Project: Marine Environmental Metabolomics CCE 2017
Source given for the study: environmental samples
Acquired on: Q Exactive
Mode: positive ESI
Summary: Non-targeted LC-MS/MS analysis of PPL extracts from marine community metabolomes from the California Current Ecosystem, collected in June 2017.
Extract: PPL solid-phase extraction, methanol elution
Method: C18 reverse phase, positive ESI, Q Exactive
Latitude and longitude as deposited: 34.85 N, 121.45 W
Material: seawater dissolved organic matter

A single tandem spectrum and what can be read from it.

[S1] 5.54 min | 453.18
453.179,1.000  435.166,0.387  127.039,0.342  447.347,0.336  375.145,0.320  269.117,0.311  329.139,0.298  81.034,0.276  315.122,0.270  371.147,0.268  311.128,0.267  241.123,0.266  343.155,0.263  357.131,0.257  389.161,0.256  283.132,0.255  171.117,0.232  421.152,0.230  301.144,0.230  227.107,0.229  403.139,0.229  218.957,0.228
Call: Reads as metal adduct ion. Estimated probability 0.54.
